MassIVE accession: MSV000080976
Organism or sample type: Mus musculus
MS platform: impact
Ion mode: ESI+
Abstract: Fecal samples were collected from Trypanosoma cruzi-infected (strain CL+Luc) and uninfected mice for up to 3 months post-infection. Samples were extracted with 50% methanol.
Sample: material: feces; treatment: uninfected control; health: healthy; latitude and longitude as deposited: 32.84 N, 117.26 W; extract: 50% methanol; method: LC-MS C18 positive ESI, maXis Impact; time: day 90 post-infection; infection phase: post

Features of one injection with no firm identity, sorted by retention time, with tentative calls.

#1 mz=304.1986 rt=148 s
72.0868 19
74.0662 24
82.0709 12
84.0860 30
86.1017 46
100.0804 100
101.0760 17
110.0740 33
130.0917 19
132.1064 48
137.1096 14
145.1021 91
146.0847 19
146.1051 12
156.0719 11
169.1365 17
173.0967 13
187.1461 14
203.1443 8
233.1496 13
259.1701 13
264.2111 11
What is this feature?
No formula scored well. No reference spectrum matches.

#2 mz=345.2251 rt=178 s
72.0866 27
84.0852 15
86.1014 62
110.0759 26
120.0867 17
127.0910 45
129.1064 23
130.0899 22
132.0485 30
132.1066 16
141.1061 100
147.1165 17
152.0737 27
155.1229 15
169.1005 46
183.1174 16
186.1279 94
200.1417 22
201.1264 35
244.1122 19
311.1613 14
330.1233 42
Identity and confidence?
No formula scored well. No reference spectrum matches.

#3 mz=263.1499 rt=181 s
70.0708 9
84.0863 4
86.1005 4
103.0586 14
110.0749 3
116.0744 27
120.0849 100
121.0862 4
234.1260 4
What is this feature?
Best ion formula, uncertain: C12H23O6+. This spectrum alone may not be enough to confirm it. Much of the strong signal is not assigned to this ion.

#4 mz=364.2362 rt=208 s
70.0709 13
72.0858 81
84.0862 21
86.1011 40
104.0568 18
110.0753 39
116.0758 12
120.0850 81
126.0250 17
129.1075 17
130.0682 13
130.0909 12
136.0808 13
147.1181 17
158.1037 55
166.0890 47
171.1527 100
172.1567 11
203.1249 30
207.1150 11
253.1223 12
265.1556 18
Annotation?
No formula scored well. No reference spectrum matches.

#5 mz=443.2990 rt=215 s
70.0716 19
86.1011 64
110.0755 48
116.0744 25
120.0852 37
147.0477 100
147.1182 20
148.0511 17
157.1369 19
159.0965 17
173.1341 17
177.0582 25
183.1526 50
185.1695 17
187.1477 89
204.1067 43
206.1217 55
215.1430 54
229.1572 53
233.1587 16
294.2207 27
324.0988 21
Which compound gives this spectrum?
No formula scored well. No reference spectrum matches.

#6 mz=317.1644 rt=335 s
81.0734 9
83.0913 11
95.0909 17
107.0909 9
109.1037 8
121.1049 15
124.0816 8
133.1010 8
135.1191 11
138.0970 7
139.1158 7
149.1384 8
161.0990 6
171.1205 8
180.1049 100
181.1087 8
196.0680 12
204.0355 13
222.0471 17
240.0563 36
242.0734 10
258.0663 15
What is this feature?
No formula scored well. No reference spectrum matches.

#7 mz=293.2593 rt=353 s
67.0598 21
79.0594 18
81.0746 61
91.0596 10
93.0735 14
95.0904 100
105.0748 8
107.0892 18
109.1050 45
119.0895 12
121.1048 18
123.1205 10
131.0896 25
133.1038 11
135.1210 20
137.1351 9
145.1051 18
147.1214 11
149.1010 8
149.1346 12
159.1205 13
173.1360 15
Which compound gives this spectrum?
No formula scored well. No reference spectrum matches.

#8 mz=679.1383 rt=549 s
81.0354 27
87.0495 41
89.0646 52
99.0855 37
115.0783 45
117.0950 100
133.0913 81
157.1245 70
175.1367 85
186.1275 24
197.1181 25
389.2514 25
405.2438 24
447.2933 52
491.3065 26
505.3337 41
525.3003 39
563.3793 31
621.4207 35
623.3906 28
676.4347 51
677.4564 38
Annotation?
No formula scored well. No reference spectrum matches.
